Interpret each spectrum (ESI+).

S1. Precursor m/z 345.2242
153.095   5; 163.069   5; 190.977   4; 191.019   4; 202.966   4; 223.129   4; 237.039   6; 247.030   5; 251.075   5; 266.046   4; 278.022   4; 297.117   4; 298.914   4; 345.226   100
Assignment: The ion is C16H34NaO6+. This ion alone may not settle the call. Retention 231 s.

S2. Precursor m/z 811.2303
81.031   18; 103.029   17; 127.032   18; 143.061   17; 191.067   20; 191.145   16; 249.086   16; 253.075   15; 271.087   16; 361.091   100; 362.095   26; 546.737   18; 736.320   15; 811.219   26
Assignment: Ion formula probably C36H43O21+. A better scan would help confirm this. Some main peaks are unassigned, so the spectrum may be mixed. Retention 232 s.

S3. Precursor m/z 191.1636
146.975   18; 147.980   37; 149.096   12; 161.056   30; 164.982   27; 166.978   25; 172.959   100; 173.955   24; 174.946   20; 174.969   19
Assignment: The ion is C10H23O3+. A better scan would help confirm this. Retention 237 s.

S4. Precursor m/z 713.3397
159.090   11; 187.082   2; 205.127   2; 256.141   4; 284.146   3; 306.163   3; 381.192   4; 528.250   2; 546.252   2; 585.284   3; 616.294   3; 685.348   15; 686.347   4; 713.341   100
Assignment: Ion C37H45N8O7+, likely [M+H]+ of C37H44N8O7; structure open. A better scan would help confirm this. Confidence 0.93. Retention 237 s.
Chance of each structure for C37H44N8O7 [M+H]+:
- CC1NC(=O)CNC(=O)CNC(=O)C(Cc2ccccc2)NC(=O)C(Cc2c[nH]c3ccccc23)NC(=O)C2CCCN2C(=O)C2CCCN2C1=O (in silico) (0.19)
- none of these (0.81)
Annotated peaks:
- m/z 713.341 C37H45N8O7+ (precursor)
- m/z 685.348 C36H45N8O6+
- m/z 306.163 C12H24N3O6+
- m/z 187.082 C6H11N4O3+
- m/z 159.090 C10H11N2+

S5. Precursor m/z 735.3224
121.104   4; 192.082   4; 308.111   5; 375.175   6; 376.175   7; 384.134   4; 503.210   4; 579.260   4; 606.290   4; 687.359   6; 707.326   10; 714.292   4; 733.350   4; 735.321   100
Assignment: [M+Na]+ of C37H44N8O7; a weak lead is Citrusin II, CC1NC(=O)C2CCCN2C(=O)CNC(=O)CNC(=O)C(Cc2c[nH]c3ccccc23)NC(=O)C(Cc2ccccc2)NC(=O)C2CCCN2C1=O or something close to it. A better scan would help confirm this. Confidence 0.51. Retention 238 s.
Annotated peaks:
- m/z 735.321 C37H44N8NaO7+ (precursor)
- m/z 707.326 C36H44N8NaO6+

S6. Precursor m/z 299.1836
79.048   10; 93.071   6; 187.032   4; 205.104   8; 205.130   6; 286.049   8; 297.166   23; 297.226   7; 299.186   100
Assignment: Ion formula probably C16H27O5+. A better scan would help confirm this. Retention 238 s.

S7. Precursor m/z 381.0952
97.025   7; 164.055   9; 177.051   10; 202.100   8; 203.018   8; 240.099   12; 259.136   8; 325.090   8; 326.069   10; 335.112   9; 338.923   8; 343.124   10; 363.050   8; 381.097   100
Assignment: Ion formula probably C19H18NaO7+. A better scan would help confirm this. Retention 244 s.

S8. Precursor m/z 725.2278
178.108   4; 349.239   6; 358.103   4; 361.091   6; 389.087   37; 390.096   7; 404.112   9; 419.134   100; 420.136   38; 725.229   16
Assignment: [M+H]+ of C33H40O18; a weak lead is Natsudaidain 3-(4-O-3-hydroxy-3-methylglutaroylglucoside), COc1ccc(-c2oc3c(OC)c(OC)c(OC)c(OC)c3c(=O)c2OC2OC(CO)C(OC(=O)CC(C)(O)CC(=O)O)C(O)C2O)cc1OC or something close to it. Confidence 0.52. Retention 244 s.
Chance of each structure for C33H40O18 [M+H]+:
- Natsudaidain 3-(4-O-3-hydroxy-3-methylglutaroylglucoside), COc1ccc(-c2oc3c(OC)c(OC)c(OC)c(OC)c3c(=O)c2OC2OC(CO)C(OC(=O)CC(C)(O)CC(=O)O)C(O)C2O)cc1OC (0.43)
- COc1ccc(-c2oc3c(OC)c(OC)c(OC)c(OC)c3c(=O)c2OC2OC(COC(=O)CC(C)(O)CC(=O)O)C(O)C(O)C2O)cc1OC (0.36)
- none of these (0.21)
Annotated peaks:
- m/z 725.229 C33H41O18+ (precursor)
- m/z 389.087 C19H17O9+
- m/z 361.091 C18H17O8+
- m/z 349.239 C21H33O4+

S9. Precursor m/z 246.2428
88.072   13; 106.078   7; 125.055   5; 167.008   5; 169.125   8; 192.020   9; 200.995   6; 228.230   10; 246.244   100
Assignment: Ion formula probably C14H32NO2+. Retention 253 s.

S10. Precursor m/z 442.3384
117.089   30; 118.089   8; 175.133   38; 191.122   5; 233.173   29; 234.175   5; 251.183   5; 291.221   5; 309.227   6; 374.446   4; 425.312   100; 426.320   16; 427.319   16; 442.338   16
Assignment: [M+NH4]+ of C21H44O8; a weak lead is PPG (7), CC(O)COC(C)COC(C)COC(C)COC(C)COC(C)COC(C)CO or something close to it. Class: Organooxygen compounds. Confidence 0.56. Retention 254 s.
Chance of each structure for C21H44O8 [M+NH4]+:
- PPG (7), CC(O)COC(C)COC(C)COC(C)COC(C)COC(C)COC(C)CO (0.22)
- OCCCOCCCOCCCOCCCOCCCOCCCOCCCO (0.10)
- CC(O)COCC(C)OCC(C)OCC(C)OCC(C)OCC(C)OCC(C)O (0.05)
- none of these (0.63)
Annotated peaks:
- m/z 442.338 C21H48NO8+ (precursor)
- m/z 425.312 C21H45O8+
- m/z 309.227 C15H33O6+
- m/z 251.183 C12H27O5+
- m/z 233.173 C12H25O4+
- m/z 175.133 C9H19O3+
- m/z 117.089 C6H13O2+

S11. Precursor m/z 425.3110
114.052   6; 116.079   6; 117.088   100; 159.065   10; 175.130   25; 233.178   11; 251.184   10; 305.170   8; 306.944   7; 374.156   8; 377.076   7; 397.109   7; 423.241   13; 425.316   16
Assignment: Ion formula probably C21H45O8+. Some main peaks are unassigned, so the spectrum may be mixed. Retention 255 s.

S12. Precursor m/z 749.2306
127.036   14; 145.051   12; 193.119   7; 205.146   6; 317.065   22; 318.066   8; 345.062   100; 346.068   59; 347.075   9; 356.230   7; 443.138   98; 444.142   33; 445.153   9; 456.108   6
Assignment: Ion formula probably C35H41O18+. Confidence 0.81. Retention 262 s.
Annotated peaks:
- m/z 445.153 C16H29O14+
- m/z 443.138 C16H27O14+
- m/z 347.075 C17H15O8+
- m/z 317.065 C16H13O7+
- m/z 145.051 C6H9O4+

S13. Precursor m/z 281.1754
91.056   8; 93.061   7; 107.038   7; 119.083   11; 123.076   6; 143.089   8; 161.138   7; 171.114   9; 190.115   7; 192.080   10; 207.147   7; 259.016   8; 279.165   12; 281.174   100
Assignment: Ion formula probably C16H25O4+. A better scan would help confirm this. Retention 267 s.

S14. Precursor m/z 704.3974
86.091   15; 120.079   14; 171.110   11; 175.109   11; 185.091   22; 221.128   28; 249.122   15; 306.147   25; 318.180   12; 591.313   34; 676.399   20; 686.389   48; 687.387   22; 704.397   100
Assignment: Ion C34H54N7O9+, likely [M+H]+ of C34H53N7O9; structure open. Confidence 0.85. Retention 267 s.
Annotated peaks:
- m/z 704.397 C34H54N7O9+ (precursor)
- m/z 686.389 C34H52N7O8+
- m/z 676.399 C33H54N7O8+
- m/z 318.180 C17H24N3O3+
- m/z 249.122 C13H17N2O3+
- m/z 221.128 C12H17N2O2+
- m/z 185.091 C8H13N2O3+
- m/z 175.109 C7H15N2O3+
- m/z 120.079 C8H10N+

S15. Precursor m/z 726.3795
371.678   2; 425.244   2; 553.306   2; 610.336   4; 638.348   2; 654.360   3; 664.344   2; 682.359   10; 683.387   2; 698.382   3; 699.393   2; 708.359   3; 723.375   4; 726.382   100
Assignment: Ion C34H53N7NaO9+, likely [M+Na]+ of C34H53N7O9; structure open. A better scan would help confirm this. Confidence 0.72. Retention 267 s.
Annotated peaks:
- m/z 726.382 C34H53N7NaO9+ (precursor)
- m/z 698.382 C33H53N7NaO8+

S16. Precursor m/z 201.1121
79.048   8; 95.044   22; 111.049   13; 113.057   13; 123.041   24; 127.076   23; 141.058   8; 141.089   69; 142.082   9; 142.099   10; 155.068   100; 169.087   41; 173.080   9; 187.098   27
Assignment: The ion is C10H17O4+. A better scan would help confirm this. Retention 276 s.

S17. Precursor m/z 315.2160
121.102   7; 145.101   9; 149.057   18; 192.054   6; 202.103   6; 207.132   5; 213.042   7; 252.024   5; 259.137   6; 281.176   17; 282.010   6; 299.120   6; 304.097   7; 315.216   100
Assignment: Ion formula probably C15H32NaO5+. This ion alone may not settle the call. Retention 276 s.

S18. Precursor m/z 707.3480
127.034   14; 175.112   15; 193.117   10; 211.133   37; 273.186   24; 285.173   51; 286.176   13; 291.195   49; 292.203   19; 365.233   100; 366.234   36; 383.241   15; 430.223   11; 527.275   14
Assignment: Ion formula probably C33H55O16+. A better scan would help confirm this. Confidence 0.69. Retention 277 s.
Annotated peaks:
- m/z 383.241 C21H35O6+
- m/z 365.233 C21H33O5+
- m/z 291.195 C18H27O3+
- m/z 273.186 C18H25O2+
- m/z 211.133 C12H19O3+
- m/z 175.112 C12H15O+

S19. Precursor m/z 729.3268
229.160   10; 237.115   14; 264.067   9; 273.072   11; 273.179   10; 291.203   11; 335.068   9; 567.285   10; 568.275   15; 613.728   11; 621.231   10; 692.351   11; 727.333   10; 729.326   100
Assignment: Ion formula probably C33H54NaO16+. This ion alone may not settle the call. Retention 278 s.

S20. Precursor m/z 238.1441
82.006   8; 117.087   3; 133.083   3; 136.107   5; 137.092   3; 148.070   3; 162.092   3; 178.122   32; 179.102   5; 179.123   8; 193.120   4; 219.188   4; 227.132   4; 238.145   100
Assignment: The ion is C13H20NO3+. A better scan would help confirm this. Retention 281 s.

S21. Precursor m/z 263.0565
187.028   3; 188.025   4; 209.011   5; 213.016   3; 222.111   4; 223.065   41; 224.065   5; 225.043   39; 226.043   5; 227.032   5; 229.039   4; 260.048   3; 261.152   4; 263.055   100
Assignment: Likely siloxane background ion. Confidence 0.95. Retention 287 s.

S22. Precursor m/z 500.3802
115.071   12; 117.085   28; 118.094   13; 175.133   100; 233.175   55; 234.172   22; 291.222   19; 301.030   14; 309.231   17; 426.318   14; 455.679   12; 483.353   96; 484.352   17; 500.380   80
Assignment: [M+NH4]+ of C24H50O9; probably PPG (8), CC(O)COC(C)COC(C)COC(C)COC(C)COC(C)COC(C)COC(C)CO or a near isomer. Class: Organooxygen compounds. A better scan would help confirm this. Confidence 0.86. Retention 288 s.
Chance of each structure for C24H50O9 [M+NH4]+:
- PPG (8), CC(O)COC(C)COC(C)COC(C)COC(C)COC(C)COC(C)COC(C)CO (0.41)
- CC(O)COC(C)COC(C)COC(C)COCC(C)OCC(C)OCC(C)OCC(C)O (0.07)
- OCCCOCCCOCCCOCCCOCCCOCCCOCCCOCCCO (0.03)
- none of these (0.49)
Annotated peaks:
- m/z 500.380 C24H54NO9+ (precursor)
- m/z 483.353 C24H51O9+
- m/z 233.175 C12H25O4+
- m/z 175.133 C9H19O3+

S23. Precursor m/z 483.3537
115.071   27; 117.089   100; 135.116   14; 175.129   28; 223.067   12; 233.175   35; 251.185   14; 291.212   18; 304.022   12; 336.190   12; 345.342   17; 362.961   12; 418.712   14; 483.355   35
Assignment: [M+H]+ of C24H50O9; best candidate, uncertain: PPG (8), CC(O)COC(C)COC(C)COC(C)COC(C)COC(C)COC(C)COC(C)CO. Retention 288 s.

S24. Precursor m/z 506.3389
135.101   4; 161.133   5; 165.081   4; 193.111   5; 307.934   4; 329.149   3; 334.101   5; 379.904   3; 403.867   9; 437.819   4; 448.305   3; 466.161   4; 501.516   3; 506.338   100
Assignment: Fragments with one fitting formula: 161.133 C12H17+, 135.101 C6H15O3+. Retention 290 s.

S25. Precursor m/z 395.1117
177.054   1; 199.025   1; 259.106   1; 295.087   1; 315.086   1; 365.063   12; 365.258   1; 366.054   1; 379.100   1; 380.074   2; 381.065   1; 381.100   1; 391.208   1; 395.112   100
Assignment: Ion C20H20NaO7+, likely [M+Na]+ of C20H20O7; structure open. A better scan would help confirm this. Confidence 0.74. Retention 292 s.
Annotated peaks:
- m/z 395.112 C20H20NaO7+ (precursor)
- m/z 365.063 C18H14NaO7+
- m/z 315.086 C17H15O6+
- m/z 259.106 C17H16NaO+
- m/z 199.025 C8H7O6+
- m/z 177.054 C10H9O3+

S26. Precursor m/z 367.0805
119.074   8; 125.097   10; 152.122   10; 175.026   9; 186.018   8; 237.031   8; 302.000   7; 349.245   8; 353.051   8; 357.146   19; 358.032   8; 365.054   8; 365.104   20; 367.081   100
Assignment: Ion formula probably C18H16NaO7+. A better scan would help confirm this. Retention 295 s.

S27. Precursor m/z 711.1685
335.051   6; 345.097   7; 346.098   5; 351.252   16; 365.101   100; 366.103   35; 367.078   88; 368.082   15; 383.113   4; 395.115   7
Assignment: Ion formula probably C36H32NaO14+. Confidence 0.83. Retention 295 s.
Annotated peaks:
- m/z 345.097 C18H17O7+

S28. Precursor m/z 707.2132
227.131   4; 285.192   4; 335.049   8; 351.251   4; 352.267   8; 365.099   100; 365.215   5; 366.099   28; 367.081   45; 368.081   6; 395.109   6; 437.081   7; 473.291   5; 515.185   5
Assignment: [2M+Na]+ of C19H18O6; probably 6-Demethoxytangeretin, COc1ccc(-c2cc(=O)c3c(OC)cc(OC)c(OC)c3o2)cc1 or a near isomer. This ion alone may not settle the call. Confidence 0.78. Retention 295 s.

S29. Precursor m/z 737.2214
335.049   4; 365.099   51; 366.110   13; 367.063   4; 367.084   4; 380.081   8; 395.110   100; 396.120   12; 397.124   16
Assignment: Ion formula probably C32H42NaO18+. A better scan would help confirm this. Confidence 0.82. Retention 296 s.

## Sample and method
Organism or sample type: Citrus sinensis
Mass spectrometer: maXis 4G
Material: leaf
Extract: ethanol (100%)
Title: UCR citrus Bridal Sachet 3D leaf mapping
